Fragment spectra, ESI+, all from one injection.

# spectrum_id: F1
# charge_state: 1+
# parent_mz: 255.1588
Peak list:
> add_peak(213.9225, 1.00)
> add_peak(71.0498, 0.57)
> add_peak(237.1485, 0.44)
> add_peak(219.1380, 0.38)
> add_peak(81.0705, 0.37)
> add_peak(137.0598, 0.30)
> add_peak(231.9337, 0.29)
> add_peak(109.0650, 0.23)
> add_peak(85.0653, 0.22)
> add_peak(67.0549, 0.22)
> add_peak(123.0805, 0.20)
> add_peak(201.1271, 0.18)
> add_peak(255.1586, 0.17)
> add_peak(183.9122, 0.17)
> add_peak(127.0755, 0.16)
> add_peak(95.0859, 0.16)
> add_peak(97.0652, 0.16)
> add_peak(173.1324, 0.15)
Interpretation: Ion formula C14H23O4+; adduct and structure open. tR 503 s.
Assigned peaks: 255.1586: precursor; 237.1485: C14H21O3+ loss of H2O; 219.1380: C14H19O2+ loss of 2 H2O; 201.1271: C14H17O+ loss of 3 H2O; 173.1324: C13H17+ loss of CH6O4; 137.0598: C8H9O2+ loss of C6H14O2; 127.0755: C7H11O2+ loss of C7H12O2; 123.0805: C8H11O+ loss of C6H12O3; 109.0650: C7H9O+ loss of C7H14O3; 97.0652: C6H9O+ loss of C8H14O3; 95.0859: C7H11+ loss of C7H12O4; 85.0653: C5H9O+ loss of C9H14O3; 81.0705: C6H9+ loss of C8H14O4; 71.0498: C4H7O+ loss of C10H16O3; 67.0549: C5H7+ loss of C9H16O4

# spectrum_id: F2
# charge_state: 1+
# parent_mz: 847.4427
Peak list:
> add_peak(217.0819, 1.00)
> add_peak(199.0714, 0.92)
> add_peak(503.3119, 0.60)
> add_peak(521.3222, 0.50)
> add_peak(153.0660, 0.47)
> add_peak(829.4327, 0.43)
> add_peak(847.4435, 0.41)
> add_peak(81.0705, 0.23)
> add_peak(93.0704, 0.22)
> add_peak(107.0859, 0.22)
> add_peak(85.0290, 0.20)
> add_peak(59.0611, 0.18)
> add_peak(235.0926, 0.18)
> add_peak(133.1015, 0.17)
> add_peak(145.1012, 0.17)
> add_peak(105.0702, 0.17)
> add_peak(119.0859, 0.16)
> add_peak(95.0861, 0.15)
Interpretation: Small ions: 153.0660 C7H9N2O2+, 145.1012 C11H13+, 133.1015 C10H13+, 119.0859 C9H11+, 107.0859 C8H11+, 105.0702 C8H9+, 95.0861 C7H11+, 93.0704 C7H9+, 85.0290 C4H5O2+, 81.0705 C6H9+, 59.0611 C2H7N2+. tR 507 s.

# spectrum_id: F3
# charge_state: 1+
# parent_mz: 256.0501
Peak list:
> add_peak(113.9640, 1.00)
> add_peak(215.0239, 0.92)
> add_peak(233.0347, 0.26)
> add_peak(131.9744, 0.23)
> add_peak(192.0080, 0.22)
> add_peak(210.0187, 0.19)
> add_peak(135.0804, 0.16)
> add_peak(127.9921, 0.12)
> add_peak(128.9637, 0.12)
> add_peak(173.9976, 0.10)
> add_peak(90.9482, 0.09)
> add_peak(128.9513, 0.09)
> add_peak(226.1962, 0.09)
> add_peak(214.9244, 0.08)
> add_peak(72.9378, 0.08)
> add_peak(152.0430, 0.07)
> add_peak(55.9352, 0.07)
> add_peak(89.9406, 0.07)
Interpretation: Likely iron adduct ion: FeC9H16N2O3+. tR 507 s.

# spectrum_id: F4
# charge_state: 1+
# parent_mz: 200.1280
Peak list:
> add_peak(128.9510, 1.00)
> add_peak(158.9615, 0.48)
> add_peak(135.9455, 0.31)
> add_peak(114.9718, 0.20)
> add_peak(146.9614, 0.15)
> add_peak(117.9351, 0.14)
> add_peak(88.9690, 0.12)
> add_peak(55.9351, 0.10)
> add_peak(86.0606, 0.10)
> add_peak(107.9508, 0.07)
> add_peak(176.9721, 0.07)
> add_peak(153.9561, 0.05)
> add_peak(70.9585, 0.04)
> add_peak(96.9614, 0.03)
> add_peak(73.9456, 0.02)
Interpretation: Ion formula C10H18NO3+; adduct and structure open. Some main peaks are unassigned, so the spectrum may be mixed. tR 513 s.

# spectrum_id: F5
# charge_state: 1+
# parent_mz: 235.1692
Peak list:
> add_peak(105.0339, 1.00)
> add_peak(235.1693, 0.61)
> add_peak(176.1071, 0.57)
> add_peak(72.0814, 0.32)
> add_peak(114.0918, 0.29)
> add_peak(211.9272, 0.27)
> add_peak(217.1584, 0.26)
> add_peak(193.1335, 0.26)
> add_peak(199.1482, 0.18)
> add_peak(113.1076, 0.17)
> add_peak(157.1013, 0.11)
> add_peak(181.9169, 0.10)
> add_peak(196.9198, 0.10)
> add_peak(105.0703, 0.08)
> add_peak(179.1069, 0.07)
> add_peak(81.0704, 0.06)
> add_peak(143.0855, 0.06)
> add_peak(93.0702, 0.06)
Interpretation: Likely formula C15H22O2 ([M+H]+, ion C15H23O2+). tR 514 s.

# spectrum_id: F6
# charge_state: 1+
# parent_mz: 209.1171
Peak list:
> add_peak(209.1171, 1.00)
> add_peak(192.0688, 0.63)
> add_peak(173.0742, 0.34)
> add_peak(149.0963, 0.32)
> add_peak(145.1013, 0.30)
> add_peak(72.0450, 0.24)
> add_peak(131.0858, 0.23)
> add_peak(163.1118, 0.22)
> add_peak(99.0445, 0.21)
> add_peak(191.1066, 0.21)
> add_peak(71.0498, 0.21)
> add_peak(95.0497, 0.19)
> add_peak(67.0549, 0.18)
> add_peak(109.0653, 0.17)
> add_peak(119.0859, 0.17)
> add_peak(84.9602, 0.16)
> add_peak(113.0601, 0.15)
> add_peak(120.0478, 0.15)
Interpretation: Ion formula C12H17O3+; adduct and structure open. tR 516 s.
Assigned peaks: 209.1171: precursor; 191.1066: C12H15O2+ loss of H2O; 163.1118: C11H15O+ loss of CH2O2; 149.0963: C10H13O+ loss of C2H4O2; 145.1013: C11H13+ loss of CH2O2 + H2O; 131.0858: C10H11+ loss of C2H6O3; 119.0859: C9H11+ loss of C3H6O3; 113.0601: C6H9O2+ loss of C6H8O; 109.0653: C7H9O+ loss of C5H8O2; 99.0445: C5H7O2+ loss of C7H10O; 95.0497: C6H7O+ loss of C6H10O2; 71.0498: C4H7O+ loss of C8H10O2; 67.0549: C5H7+ loss of C7H10O3

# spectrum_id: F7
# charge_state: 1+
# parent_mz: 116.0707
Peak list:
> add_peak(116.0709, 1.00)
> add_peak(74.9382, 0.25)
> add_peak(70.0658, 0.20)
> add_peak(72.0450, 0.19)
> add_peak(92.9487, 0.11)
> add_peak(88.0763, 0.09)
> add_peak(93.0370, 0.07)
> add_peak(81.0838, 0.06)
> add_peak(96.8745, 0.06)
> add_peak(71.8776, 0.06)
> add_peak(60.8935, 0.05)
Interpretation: Ion formula probably C5H10NO2+. This spectrum alone may not be enough to confirm it. tR 518 s.

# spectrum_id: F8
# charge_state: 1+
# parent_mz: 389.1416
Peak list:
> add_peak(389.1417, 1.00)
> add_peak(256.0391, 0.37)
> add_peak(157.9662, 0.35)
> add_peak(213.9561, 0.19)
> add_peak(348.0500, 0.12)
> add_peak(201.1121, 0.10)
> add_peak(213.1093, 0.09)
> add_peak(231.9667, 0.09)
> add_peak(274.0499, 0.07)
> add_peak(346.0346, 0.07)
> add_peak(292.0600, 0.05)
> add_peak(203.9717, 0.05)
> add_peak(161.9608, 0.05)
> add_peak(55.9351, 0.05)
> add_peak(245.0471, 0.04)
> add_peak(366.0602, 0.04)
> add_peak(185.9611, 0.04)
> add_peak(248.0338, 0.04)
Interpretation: Ion formula C15H26NaO10+; adduct and structure open. This ion alone may not settle the call. tR 519 s.

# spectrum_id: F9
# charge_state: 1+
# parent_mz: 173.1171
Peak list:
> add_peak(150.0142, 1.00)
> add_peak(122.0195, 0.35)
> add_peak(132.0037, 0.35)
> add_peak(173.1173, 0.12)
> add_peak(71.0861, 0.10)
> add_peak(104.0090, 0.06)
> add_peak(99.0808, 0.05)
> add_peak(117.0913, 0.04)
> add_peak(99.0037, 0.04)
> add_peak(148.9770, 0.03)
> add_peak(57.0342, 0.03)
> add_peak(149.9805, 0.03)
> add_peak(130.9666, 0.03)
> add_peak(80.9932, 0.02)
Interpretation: Ion formula probably C9H17O3+. This ion alone may not settle the call. Some main peaks are unassigned, so the spectrum may be mixed. tR 519 s.

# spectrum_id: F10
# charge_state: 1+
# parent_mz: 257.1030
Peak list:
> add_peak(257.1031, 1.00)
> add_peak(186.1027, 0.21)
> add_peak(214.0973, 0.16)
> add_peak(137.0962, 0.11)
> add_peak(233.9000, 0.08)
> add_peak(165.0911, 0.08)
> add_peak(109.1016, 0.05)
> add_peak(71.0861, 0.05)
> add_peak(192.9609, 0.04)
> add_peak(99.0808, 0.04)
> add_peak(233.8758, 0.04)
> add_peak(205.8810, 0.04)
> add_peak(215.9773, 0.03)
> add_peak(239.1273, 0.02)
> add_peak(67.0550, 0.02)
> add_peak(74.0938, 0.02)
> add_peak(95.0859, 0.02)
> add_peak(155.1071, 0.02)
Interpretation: Likely formula C13H12N4O2 ([M+H]+, ion C13H13N4O2+). tR 520 s.

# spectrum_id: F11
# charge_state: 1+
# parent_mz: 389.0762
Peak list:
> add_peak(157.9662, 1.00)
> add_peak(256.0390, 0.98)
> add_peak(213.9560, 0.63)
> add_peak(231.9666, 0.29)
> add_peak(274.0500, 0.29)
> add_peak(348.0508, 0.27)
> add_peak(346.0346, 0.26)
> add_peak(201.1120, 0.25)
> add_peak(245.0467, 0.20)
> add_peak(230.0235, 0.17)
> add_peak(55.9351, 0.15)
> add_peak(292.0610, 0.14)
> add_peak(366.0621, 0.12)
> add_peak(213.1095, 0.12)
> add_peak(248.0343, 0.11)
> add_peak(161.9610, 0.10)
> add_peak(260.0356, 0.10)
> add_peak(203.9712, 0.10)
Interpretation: Likely iron adduct ion: FeC14H23NO8+. tR 524 s.

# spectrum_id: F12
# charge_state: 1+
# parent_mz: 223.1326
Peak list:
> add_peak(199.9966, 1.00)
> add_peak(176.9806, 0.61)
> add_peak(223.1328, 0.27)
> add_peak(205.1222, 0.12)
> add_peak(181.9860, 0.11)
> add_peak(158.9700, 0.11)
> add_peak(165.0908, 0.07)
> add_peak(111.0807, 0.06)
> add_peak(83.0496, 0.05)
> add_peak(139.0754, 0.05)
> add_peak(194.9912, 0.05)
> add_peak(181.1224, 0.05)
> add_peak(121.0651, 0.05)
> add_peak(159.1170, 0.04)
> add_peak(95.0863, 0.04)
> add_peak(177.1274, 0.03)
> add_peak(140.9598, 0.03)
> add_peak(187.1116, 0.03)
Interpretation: Likely formula C13H18O3 ([M+H]+, ion C13H19O3+). Some main peaks are unassigned, so the spectrum may be mixed. tR 527 s.

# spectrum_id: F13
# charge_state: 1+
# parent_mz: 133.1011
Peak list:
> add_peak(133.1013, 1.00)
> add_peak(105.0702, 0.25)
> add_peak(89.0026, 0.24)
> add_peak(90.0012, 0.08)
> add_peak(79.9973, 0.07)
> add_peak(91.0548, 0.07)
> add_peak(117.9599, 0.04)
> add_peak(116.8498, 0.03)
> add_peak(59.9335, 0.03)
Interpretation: Ion formula C10H13+; adduct and structure open. This scan alone may not settle the call. tR 531 s.

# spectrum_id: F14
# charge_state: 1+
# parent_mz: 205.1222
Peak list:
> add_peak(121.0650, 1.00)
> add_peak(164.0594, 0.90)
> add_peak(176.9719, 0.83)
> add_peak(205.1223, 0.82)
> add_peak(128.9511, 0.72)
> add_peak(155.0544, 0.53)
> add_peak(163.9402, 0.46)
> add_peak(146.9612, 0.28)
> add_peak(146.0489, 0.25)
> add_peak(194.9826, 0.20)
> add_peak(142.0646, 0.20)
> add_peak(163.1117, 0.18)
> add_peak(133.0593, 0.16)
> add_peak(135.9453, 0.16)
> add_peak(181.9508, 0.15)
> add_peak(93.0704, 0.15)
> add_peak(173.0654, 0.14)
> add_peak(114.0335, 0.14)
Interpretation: Ion formula probably C13H17O2+. Some main peaks are unassigned, so the spectrum may be mixed. tR 531 s.

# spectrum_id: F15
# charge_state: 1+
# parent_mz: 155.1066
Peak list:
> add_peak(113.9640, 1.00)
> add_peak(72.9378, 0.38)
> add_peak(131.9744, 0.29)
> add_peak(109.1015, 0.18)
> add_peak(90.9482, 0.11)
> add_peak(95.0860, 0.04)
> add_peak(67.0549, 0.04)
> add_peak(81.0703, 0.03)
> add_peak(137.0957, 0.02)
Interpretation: Likely formula C9H14O2 ([M+H]+, ion C9H15O2+). Some main peaks are unassigned, so the spectrum may be mixed. tR 535 s.

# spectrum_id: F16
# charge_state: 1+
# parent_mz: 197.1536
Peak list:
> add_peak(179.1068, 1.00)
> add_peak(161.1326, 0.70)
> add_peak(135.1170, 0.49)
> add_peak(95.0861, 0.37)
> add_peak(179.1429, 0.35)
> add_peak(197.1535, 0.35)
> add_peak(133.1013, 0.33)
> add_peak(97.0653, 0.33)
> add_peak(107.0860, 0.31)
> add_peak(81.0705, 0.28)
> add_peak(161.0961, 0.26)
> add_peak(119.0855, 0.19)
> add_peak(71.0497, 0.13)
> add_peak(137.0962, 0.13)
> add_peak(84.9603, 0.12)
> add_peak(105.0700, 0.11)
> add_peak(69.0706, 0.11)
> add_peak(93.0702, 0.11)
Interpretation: Ion formula C12H21O2+; adduct and structure open. tR 536 s.
Assigned peaks: 197.1535: precursor; 179.1429: C12H19O+ loss of H2O; 161.1326: C12H17+ loss of 2 H2O; 137.0962: C9H13O+ loss of C3H8O; 135.1170: C10H15+ loss of C2H6O2; 133.1013: C10H13+ loss of C2H8O2; 119.0855: C9H11+ loss of C3H10O2; 107.0860: C8H11+ loss of C4H10O2; 105.0700: C8H9+ loss of C4H12O2; 97.0653: C6H9O+ loss of C6H12O; 95.0861: C7H11+ loss of C5H10O2; 93.0702: C7H9+ loss of C5H12O2; 81.0705: C6H9+ loss of C6H12O2; 71.0497: C4H7O+ loss of C8H14O; 69.0706: C5H9+ loss of C7H12O2

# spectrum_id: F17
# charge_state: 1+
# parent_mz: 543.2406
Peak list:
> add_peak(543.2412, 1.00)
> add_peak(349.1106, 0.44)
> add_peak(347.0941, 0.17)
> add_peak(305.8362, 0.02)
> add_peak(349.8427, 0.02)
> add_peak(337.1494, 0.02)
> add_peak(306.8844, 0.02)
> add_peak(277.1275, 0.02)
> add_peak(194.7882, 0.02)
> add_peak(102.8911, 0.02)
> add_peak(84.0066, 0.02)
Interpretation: Ion formula probably C24H40NaO12+. tR 539 s.
Assigned peaks: 543.2412: precursor; 349.1106: C12H22NaO10+ loss of C12H18O2; 337.1494: C14H25O9+; 277.1275: C10H22NaO7+
Candidates for C24H40O12 [M+Na]+, with the chance of each: CC(CCC1C=CC(=O)CC1(C)C)OC1OC(COC2OC(CO)C(O)C(O)C2O)C(O)C(O)C1O 0.12; none of these 0.88

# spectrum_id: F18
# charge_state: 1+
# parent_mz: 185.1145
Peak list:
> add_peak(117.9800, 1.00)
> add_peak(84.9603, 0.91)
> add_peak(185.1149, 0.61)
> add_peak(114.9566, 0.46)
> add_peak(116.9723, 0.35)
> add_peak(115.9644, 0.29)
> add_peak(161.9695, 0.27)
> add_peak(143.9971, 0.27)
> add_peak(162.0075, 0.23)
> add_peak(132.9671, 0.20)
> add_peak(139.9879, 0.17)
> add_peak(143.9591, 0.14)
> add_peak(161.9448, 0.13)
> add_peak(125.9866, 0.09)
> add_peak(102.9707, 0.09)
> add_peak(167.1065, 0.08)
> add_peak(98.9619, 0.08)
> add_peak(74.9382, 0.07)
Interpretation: Likely inorganic or metal-containing ion. tR 539 s.

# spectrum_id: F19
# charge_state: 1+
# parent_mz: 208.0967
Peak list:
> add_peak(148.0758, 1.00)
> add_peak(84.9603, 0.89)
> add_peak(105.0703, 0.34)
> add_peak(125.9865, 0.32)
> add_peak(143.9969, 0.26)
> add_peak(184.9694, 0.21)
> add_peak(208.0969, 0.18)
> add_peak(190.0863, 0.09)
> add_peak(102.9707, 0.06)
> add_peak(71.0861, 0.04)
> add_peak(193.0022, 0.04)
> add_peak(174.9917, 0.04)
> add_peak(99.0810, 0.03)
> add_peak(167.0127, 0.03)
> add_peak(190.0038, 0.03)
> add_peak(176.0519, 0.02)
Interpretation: Likely formula C11H13NO3 ([M+H]+, ion C11H14NO3+). Some main peaks are unassigned, so the spectrum may be mixed. tR 541 s.

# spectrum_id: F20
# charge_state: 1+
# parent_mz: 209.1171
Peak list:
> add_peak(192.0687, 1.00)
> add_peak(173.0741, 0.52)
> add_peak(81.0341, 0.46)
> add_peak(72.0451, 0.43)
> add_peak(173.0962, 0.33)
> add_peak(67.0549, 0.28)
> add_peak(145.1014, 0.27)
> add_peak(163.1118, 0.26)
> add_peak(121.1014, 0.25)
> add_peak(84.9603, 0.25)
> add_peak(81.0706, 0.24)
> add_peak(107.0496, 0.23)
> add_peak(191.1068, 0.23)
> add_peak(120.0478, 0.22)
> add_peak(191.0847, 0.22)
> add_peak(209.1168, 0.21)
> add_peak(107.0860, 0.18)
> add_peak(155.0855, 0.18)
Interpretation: Ion formula C12H17O3+; adduct and structure open. tR 549 s.
Assigned peaks: 209.1168: precursor; 191.1068: C12H15O2+ loss of H2O; 173.0962: C12H13O+ loss of 2 H2O; 163.1118: C11H15O+ loss of CH2O2; 155.0855: C12H11+ loss of 3 H2O; 145.1014: C11H13+ loss of CH2O2 + H2O; 121.1014: C9H13+ loss of C3H4O3; 107.0860: C8H11+ loss of C4H6O3; 107.0496: C7H7O+ loss of C5H10O2; 81.0706: C6H9+ loss of C6H8O3; 81.0341: C5H5O+ loss of C7H12O2; 67.0549: C5H7+ loss of C7H10O3

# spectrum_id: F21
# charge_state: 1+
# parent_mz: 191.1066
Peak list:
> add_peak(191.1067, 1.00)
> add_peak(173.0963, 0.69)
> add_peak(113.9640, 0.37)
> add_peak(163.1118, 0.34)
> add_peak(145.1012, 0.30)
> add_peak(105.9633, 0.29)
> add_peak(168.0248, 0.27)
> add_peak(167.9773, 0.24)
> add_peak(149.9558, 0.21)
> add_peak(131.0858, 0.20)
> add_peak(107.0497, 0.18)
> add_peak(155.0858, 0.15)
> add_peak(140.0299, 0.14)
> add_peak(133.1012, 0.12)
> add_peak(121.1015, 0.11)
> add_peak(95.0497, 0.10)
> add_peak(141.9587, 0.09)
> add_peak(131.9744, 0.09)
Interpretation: Likely formula C12H14O2 ([M+H]+, ion C12H15O2+). tR 550 s.
Assigned peaks: 191.1067: precursor; 173.0963: C12H13O+ loss of H2O; 163.1118: C11H15O+ loss of CO; 155.0858: C12H11+ loss of 2 H2O; 145.1012: C11H13+ loss of CH2O2; 133.1012: C10H13+ loss of C2H2O2; 131.0858: C10H11+ loss of C2H4O2; 121.1015: C9H13+ loss of C3H2O2; 107.0497: C7H7O+ loss of C5H8O; 95.0497: C6H7O+ loss of C6H8O
Candidates for C12H14O2 [M+H]+, with the chance of each: CCC=Cc1oc(O)c2c1CCC=C2 0.35; none of these 0.65

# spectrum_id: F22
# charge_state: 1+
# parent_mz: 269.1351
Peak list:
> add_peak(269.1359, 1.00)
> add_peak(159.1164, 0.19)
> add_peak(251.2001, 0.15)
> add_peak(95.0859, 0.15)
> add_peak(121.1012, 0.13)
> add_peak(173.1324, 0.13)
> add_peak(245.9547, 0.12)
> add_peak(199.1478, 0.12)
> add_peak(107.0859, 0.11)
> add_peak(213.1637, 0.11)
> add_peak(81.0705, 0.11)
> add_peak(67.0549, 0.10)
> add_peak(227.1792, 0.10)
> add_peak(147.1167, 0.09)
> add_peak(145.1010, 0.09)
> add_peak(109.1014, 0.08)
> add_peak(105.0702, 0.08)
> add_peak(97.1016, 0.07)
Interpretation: Ion formula C12H22NaO5+; adduct and structure open. This ion alone may not settle the call. tR 552 s.

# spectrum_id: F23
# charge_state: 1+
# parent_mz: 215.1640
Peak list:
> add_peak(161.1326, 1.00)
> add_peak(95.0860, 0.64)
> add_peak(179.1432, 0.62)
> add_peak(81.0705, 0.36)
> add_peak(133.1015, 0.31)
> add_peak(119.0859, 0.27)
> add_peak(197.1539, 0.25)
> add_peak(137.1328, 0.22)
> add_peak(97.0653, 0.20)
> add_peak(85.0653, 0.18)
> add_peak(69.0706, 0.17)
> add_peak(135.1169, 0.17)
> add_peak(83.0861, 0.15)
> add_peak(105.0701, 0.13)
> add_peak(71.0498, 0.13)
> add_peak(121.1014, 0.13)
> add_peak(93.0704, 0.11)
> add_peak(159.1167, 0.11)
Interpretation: Likely formula C12H22O3 ([M+H]+, ion C12H23O3+). tR 553 s.
Assigned peaks: 197.1539: C12H21O2+ loss of H2O; 179.1432: C12H19O+ loss of 2 H2O; 161.1326: C12H17+ loss of 3 H2O; 137.1328: C10H17+ loss of C2H6O3; 135.1169: C10H15+ loss of C2H8O3; 133.1015: C10H13+ loss of C2H10O3; 121.1014: C9H13+ loss of C3H10O3; 119.0859: C9H11+ loss of C3H12O3; 105.0701: C8H9+ loss of C4H14O3; 97.0653: C6H9O+ loss of C6H14O2; 95.0860: C7H11+ loss of C5H12O3; 93.0704: C7H9+ loss of C5H14O3; 85.0653: C5H9O+ loss of C7H14O2; 83.0861: C6H11+ loss of C6H12O3; 81.0705: C6H9+ loss of C6H14O3; 71.0498: C4H7O+ loss of C8H16O2; 69.0706: C5H9+ loss of C7H14O3

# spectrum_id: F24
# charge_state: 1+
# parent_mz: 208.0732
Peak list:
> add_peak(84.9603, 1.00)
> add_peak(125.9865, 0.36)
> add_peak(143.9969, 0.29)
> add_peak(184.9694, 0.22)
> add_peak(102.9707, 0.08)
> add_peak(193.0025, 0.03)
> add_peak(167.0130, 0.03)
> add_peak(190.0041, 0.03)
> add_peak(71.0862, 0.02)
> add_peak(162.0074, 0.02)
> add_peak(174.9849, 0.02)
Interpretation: Likely calcium adduct ion: CaC8H17O2Na+. tR 554 s.

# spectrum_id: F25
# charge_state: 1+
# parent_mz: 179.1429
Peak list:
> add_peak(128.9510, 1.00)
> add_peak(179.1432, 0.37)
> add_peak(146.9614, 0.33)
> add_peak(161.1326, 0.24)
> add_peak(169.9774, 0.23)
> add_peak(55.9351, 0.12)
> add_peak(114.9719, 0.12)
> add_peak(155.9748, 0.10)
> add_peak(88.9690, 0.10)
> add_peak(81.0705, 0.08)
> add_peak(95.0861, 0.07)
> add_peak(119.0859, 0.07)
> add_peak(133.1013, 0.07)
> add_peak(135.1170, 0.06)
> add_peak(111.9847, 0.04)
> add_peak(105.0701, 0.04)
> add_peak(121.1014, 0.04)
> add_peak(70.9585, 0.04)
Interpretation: Ion formula C12H19O+; adduct and structure open. Possibly formed in the source. Some main peaks are unassigned, so the spectrum may be mixed. tR 555 s.

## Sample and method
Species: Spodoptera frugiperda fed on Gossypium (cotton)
MS platform: Q Exactive
Preparation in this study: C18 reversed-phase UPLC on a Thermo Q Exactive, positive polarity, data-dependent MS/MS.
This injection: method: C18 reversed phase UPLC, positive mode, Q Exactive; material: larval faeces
Dataset: Massive Cotton pos gutcontent faeces
Repository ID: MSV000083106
